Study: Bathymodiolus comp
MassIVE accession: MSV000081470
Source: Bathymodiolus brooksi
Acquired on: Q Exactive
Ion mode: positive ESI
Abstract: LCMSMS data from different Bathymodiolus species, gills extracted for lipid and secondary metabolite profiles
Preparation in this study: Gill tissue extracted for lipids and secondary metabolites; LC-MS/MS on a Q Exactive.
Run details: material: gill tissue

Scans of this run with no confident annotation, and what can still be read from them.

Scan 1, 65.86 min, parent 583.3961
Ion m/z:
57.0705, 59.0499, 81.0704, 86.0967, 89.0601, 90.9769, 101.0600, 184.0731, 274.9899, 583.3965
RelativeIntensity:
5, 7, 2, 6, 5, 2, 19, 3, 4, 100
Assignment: Small ions: 101.0600 C5H9O2+, 89.0601 C4H9O2+, 86.0967 C5H12N+, 81.0704 C6H9+, 57.0705 C4H9+. Commonly read as 89.0601 (polyethylene glycol unit), though other structures fit.

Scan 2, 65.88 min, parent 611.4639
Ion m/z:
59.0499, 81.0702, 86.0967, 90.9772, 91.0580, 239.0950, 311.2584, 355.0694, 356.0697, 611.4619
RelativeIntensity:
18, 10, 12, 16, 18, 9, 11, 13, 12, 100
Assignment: Small ions: 86.0967 C5H12N+, 81.0702 C6H9+.

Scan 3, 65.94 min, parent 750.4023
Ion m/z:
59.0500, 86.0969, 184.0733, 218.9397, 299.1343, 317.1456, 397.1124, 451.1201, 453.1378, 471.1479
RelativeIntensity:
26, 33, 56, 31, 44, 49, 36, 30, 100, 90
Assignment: Small ions: 86.0969 C5H12N+. Ranked ion formulas (unconfirmed): C37H61NNaO13+ 0.12.

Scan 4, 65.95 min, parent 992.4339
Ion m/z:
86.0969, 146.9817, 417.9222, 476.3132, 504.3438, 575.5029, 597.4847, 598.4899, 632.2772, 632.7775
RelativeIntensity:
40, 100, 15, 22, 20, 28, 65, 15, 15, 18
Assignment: Small ions: 86.0969 C5H12N+.

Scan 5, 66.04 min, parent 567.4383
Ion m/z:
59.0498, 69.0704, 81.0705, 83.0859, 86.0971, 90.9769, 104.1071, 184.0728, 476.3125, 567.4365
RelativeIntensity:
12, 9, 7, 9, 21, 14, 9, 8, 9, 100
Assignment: Small ions: 104.1071 C5H14NO+, 86.0971 C5H12N+, 83.0859 C6H11+, 81.0705 C6H9+, 69.0704 C5H9+, 59.0498 C3H7O+. Commonly read as 104.1071 (choline), though other structures fit.

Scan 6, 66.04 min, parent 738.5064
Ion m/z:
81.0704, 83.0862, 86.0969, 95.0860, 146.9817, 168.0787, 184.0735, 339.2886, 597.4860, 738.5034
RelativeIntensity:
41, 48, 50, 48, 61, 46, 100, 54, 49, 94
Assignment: Small ions: 95.0860 C7H11+, 86.0969 C5H12N+, 83.0862 C6H11+, 81.0704 C6H9+.

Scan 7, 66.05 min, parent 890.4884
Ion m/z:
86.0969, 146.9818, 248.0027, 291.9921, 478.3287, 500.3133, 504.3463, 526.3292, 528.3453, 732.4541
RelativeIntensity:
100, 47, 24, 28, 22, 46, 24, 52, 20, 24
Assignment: Small ions: 86.0969 C5H12N+.

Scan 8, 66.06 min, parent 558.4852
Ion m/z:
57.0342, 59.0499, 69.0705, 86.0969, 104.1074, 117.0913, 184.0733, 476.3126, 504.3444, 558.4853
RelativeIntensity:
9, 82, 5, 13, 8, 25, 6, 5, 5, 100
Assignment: Likely the lipid Cer 34:2;O2 (C34H65NO3, [M+Na]+). This ion alone may not settle the call. Confidence 0.76.
Assigned peaks: 57.0342 C3H5O+; 59.0499 C3H7O+; 69.0705 C5H9+; 86.0969 C5H12N+; 104.1074 C5H14NO+; 117.0913 C6H13O2+; 558.4853 precursor

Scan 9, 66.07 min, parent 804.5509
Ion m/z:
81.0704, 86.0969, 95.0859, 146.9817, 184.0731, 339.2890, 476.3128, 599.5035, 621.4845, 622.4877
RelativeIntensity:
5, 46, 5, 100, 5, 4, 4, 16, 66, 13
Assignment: A weak lead: PC 36:4, C44H80NO8P, [M+Na]+. Confidence 0.59.
Assigned peaks: 81.0704 C6H9+; 86.0969 C5H12N+; 95.0859 C7H11+; 146.9817 C2H5NaO4P+; 339.2890 C19H40NaO3+; 476.3128 C22H48NNaO6P+

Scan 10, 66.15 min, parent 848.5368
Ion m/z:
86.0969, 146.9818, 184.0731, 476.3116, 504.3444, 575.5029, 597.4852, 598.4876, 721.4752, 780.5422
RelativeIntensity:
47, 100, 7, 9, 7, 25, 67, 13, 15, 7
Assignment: Small ions: 86.0969 C5H12N+.

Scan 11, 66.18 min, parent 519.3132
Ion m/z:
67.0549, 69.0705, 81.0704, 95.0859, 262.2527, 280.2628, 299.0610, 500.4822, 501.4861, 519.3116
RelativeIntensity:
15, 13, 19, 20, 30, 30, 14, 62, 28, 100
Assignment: Small ions: 95.0859 C7H11+, 81.0704 C6H9+, 69.0705 C5H9+, 67.0549 C5H7+.

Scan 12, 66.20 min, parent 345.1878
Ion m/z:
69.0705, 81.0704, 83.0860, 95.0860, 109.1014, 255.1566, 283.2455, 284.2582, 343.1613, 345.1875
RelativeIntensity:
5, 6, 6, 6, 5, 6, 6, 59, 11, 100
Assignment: Small ions: 109.1014 C8H13+, 95.0860 C7H11+, 83.0860 C6H11+, 81.0704 C6H9+, 69.0705 C5H9+.

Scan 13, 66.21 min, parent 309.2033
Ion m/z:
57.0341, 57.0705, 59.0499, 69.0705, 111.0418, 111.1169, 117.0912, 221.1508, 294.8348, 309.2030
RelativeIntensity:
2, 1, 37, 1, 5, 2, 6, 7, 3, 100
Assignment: Tentatively 2,2,4-Trimethyl-1,3-pentadienol diisobutyrate, CC(C)C(=O)OCC(C)(C)C(OC(=O)C(C)C)C(C)C or a related isomer (C16H30O4, [M+Na]+). Confidence 0.61.
Assigned peaks: 57.0341 C3H5O+; 59.0499 C3H7O+; 111.0418 C4H8NaO2+; 111.1169 C8H15+; 117.0912 C6H13O2+; 221.1508 C12H22NaO2+; 309.2030 precursor
Possible structures for C16H30O4 [M+Na]+ (probability): 2,2,4-Trimethyl-1,3-pentadienol diisobutyrate, CC(C)C(=O)OCC(C)(C)C(OC(=O)C(C)C)C(C)C, p=30%; something else, p=70%

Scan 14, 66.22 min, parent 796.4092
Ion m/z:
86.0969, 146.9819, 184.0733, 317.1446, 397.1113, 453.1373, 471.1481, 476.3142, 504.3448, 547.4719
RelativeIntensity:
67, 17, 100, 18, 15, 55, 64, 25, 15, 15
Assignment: Small ions: 86.0969 C5H12N+.

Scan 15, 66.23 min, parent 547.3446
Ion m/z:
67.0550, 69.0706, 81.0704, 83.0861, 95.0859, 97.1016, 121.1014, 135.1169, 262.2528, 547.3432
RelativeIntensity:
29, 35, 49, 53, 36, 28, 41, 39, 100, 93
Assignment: Small ions: 135.1169 C10H15+, 121.1014 C9H13+, 97.1016 C7H13+, 95.0859 C7H11+, 83.0861 C6H11+, 81.0704 C6H9+, 69.0706 C5H9+.

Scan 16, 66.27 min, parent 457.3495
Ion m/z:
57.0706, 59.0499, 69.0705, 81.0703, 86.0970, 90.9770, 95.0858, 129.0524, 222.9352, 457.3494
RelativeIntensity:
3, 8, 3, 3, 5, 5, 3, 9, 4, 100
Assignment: Small ions: 95.0858 C7H11+, 86.0970 C5H12N+, 81.0703 C6H9+, 69.0705 C5H9+.

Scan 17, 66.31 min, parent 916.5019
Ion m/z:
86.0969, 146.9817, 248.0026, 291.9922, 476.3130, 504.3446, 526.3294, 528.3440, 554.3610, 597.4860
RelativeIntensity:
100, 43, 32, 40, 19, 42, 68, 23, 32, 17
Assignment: Small ions: 86.0969 C5H12N+.

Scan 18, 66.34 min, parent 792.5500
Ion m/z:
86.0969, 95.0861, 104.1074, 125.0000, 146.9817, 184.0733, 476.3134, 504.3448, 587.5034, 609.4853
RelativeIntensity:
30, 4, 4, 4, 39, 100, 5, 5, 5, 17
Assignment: Tentative composition C43H80NNaO8P+. Class: Glycerophospholipids. Confidence 0.58.
Assigned peaks: 86.0969 C5H12N+; 146.9817 C2H5NaO4P+

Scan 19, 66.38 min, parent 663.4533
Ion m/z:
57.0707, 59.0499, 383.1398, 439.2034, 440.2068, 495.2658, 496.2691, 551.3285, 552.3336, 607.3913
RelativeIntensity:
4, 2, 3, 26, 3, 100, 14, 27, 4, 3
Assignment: [M+H]+ of C42H63O4P, probably Tris(2,4-di-tert-butylphenyl)phosphate, CC(C)(C)c1ccc(OP(=O)(Oc2ccc(C(C)(C)C)cc2C(C)(C)C)Oc2ccc(C(C)(C)C)cc2C(C)(C)C)c(C(C)(C)C)c1. Class: Organic phosphoric acids and derivatives. Confidence 0.83.
Assigned peaks: 439.2034 C26H32O4P+; 495.2658 C30H40O4P+; 551.3285 C34H48O4P+
Possible structures for C42H63O4P [M+H]+ (probability): Tris(2,4-di-tert-butylphenyl)phosphate, CC(C)(C)c1ccc(OP(=O)(Oc2ccc(C(C)(C)C)cc2C(C)(C)C)Oc2ccc(C(C)(C)C)cc2C(C)(C)C)c(C(C)(C)C)c1, p=83%; something else, p=17%

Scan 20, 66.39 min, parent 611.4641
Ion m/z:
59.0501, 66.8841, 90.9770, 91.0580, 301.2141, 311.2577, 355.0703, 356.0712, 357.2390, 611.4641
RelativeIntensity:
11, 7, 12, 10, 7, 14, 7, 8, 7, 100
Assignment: Unassigned.

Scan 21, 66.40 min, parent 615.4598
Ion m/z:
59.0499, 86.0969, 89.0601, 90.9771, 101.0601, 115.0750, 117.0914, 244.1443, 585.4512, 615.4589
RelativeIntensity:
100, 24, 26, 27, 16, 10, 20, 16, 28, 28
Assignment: Mass differences fit CH2O to 585.4512. Small ions: 117.0914 C6H13O2+, 101.0601 C5H9O2+, 89.0601 C4H9O2+, 86.0969 C5H12N+. Commonly read as 89.0601 (polyethylene glycol unit), though other structures fit.

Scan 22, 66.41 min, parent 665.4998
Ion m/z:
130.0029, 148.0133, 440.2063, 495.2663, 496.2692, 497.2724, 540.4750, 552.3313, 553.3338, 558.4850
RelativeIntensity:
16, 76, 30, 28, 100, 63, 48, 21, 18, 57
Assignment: Ion formula C36H71N2NaO5P+; adduct and structure open. This ion alone may not settle the call. Some main peaks are unassigned, so the spectrum may be mixed.

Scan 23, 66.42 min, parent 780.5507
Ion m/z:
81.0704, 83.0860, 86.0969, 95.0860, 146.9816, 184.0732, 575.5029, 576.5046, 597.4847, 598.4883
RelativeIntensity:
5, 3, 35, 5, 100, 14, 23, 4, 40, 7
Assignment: Ion C42H80NNaO8P+, likely [M+Na]+ of C42H80NO8P; structure open. Confidence 0.84.
Assigned peaks: 81.0704 C6H9+; 86.0969 C5H12N+; 95.0860 C7H11+; 146.9816 C2H5NaO4P+; 575.5029 C35H68NaO4+

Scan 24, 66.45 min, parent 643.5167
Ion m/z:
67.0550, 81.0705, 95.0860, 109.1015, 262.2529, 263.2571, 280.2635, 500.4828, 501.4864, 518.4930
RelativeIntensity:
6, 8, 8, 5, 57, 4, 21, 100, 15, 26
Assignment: Tentatively CCCCCCCCCC=CCCC=CC(O)C(COP(=O)(O)CCN)NC(=O)CCCCCCCCCCCCCCC or a related isomer (C36H71N2O5P, [M+H]+). Class: Sphingolipids. Confidence 0.52.
Assigned peaks: 67.0550 C5H7+; 81.0705 C6H9+; 95.0860 C7H11+; 109.1015 C8H13+; 262.2529 C18H32N+; 280.2635 C18H34NO+; 500.4828 C34H62NO+; 518.4930 C34H64NO2+
Possible structures for C36H71N2O5P [M+H]+ (probability): CCCCCCCCCC=CCCC=CC(O)C(COP(=O)(O)CCN)NC(=O)CCCCCCCCCCCCCCC, p=28%; something else, p=72%

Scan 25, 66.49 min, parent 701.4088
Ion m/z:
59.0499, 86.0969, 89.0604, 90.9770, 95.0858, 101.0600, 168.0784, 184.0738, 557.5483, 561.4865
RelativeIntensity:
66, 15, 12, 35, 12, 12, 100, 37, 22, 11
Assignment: Small ions: 101.0600 C5H9O2+, 95.0858 C7H11+, 89.0604 C4H9O2+, 86.0969 C5H12N+.

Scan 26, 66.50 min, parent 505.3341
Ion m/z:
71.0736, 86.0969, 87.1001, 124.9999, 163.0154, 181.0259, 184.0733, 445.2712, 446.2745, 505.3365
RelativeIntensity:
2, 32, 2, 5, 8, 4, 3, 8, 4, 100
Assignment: Small ions: 86.0969 C5H12N+.

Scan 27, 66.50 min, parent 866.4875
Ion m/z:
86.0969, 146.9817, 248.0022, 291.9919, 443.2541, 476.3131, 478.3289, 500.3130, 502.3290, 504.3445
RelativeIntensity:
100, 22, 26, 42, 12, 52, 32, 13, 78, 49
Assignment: Small ions: 86.0969 C5H12N+.

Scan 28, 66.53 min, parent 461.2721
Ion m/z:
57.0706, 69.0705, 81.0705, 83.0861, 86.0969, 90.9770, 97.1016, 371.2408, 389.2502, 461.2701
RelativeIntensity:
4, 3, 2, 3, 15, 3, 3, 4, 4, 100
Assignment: Small ions: 97.1016 C7H13+, 86.0969 C5H12N+, 83.0861 C6H11+, 81.0705 C6H9+, 69.0705 C5H9+.

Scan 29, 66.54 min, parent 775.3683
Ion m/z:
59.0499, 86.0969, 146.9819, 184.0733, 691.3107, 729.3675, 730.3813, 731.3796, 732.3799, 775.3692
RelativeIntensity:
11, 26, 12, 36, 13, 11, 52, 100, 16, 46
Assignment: Mass differences fit CO2 to 731.3796. Small ions: 86.0969 C5H12N+.

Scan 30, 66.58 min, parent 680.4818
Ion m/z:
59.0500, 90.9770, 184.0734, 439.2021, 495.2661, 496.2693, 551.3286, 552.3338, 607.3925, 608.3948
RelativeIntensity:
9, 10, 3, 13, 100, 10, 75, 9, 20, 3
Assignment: Tentatively Tris(2,4-di-tert-butylphenyl)phosphate, CC(C)(C)c1ccc(OP(=O)(Oc2ccc(C(C)(C)C)cc2C(C)(C)C)Oc2ccc(C(C)(C)C)cc2C(C)(C)C)c(C(C)(C)C)c1 (C42H63O4P, [M+NH4]+). Class: Organic phosphoric acids and derivatives. Confidence 0.61.
Assigned peaks: 59.0500 C3H7O+; 495.2661 C30H40O4P+; 551.3286 C34H48O4P+; 607.3925 C38H56O4P+
Possible structures for C42H63O4P [M+NH4]+ (probability): Tris(2,4-di-tert-butylphenyl)phosphate, CC(C)(C)c1ccc(OP(=O)(Oc2ccc(C(C)(C)C)cc2C(C)(C)C)Oc2ccc(C(C)(C)C)cc2C(C)(C)C)c(C(C)(C)C)c1, p=61%; something else, p=39%

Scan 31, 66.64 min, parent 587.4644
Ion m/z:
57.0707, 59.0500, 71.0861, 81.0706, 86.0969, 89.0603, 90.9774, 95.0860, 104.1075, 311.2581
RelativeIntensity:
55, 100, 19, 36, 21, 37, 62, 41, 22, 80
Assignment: Small ions: 104.1075 C5H14NO+, 95.0860 C7H11+, 89.0603 C4H9O2+, 86.0969 C5H12N+, 81.0706 C6H9+, 71.0861 C5H11+. Commonly read as 104.1075 (choline), 89.0603 (polyethylene glycol unit), though other structures fit.

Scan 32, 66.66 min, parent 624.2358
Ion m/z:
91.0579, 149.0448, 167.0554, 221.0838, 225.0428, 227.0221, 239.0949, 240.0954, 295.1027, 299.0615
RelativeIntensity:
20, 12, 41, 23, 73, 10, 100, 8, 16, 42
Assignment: Reads as siloxane background ion. Confidence 0.95.

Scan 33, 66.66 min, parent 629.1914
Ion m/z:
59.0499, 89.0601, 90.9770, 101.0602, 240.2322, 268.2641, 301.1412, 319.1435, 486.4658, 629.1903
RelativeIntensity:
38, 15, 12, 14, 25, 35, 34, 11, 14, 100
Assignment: Small ions: 101.0602 C5H9O2+, 89.0601 C4H9O2+. Commonly read as 89.0601 (polyethylene glycol unit), though other structures fit.

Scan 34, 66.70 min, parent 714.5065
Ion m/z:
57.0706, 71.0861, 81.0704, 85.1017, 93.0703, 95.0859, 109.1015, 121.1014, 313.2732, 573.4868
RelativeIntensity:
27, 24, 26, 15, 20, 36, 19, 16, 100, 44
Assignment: Ion formula C39H73NO8P+; adduct and structure open. Class: Glycerophospholipids. Confidence 0.99.
Assigned peaks: 57.0706 C4H9+; 71.0861 C5H11+; 81.0704 C6H9+; 85.1017 C6H13+; 93.0703 C7H9+; 95.0859 C7H11+; 109.1015 C8H13+; 121.1014 C9H13+
